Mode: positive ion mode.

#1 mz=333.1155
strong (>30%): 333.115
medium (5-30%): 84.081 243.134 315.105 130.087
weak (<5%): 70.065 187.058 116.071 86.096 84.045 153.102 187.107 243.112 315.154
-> Losses from the precursor: H2O to 315.105, C6H10O4 to 187.058. Low-mass fragments fit 153.102 C8H13N2O+, 130.087 C6H12NO2+, 116.071 C5H10NO2+, 86.096 C5H12N+, 84.081 C5H10N+, 84.045 C4H6NO+, 70.065 C4H8N+. Often a marker: 84.081 (lysine or pipecolate immonium), 70.065 (proline immonium); isomers are possible. RT 0.4 min.

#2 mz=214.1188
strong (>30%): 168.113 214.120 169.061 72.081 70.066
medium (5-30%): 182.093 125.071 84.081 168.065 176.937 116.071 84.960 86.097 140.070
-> Tentative composition C9H16N3O3+. RT 0.5 min.
Assigned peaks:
  m/z 70.066 C4H8N+
  m/z 72.081 C4H10N+
  m/z 84.081 C5H10N+
  m/z 86.097 C5H12N+
  m/z 116.071 C5H10NO2+ loss of C4H6N2O
  m/z 125.071 C6H9N2O+ loss of C3H7NO2
  m/z 140.070 C7H10NO2+ loss of C2H6N2O
  m/z 168.065 C8H10NO3+ loss of CH6N2
  m/z 168.113 C8H14N3O+ loss of CH2O2
  m/z 169.061 C7H9N2O3+ loss of C2H7N
  m/z 182.093 C8H12N3O2+ loss of CH4O
  m/z 214.120 precursor

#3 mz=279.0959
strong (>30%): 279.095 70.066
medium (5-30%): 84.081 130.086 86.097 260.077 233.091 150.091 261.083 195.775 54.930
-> Losses from the precursor: CH2O2 to 233.091. Low-mass fragments fit 150.091 C9H12NO+, 130.086 C6H12NO2+, 86.097 C5H12N+, 84.081 C5H10N+, 70.066 C4H8N+. Often a marker: 86.097 (leucine or isoleucine immonium), 84.081 (lysine or pipecolate immonium), 70.066 (proline immonium); isomers are possible. RT 0.5 min.

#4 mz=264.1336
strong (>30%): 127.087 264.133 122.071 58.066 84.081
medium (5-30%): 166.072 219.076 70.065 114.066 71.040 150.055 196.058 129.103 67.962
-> Formula candidates: C13H18N3O3+ 0.72. Top candidate: [M+H]+ of C13H17N3O3. Under C13H18N3O3+: main product ions: 219.076 C11H11N2O3+, 150.055 C8H8NO2+, 129.103 C6H13N2O+, 127.087 C6H11N2O+, 122.071 C6H8N3+, 114.066 C4H8N3O+, 84.081 C5H10N+, 70.065 C4H8N+, 58.066 C3H8N+. RT 0.5 min.

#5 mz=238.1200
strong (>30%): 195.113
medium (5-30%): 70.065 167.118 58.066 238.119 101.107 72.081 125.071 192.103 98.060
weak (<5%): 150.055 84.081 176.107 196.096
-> Low-mass fragments fit 167.118 C9H15N2O+, 125.071 C6H9N2O+, 101.107 C5H13N2+, 98.060 C5H8NO+, 72.081 C4H10N+, 70.065 C4H8N+, 58.066 C3H8N+. Often a marker: 70.065 (proline immonium); isomers are possible. RT 0.5 min.

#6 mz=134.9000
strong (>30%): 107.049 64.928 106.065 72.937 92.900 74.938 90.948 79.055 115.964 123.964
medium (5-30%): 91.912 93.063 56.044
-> Likely inorganic or metal-containing ion. RT 1.7 min.

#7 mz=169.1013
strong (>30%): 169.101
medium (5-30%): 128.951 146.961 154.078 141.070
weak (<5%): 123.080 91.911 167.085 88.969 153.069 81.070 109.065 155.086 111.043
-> Composition C13H13+; not identified further. Possibly formed in the source. RT 3.6 min.

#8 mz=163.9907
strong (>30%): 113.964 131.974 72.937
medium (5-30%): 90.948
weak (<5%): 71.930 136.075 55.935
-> Likely inorganic or metal-containing ion. RT 3.9 min.

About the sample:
Species: Mus musculus
MS platform: Q Exactive
Material: feces
Latitude and longitude as deposited: 40.10 N, 107.25 W
Setting: normal light:dark cycle
Time: day -1
Strain: C57BL/6N
Method: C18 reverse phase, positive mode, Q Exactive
Treatment: vehicle (borate-buffered saline)
Social defeat: SD
Dataset: ONR Primary - Stool
Repository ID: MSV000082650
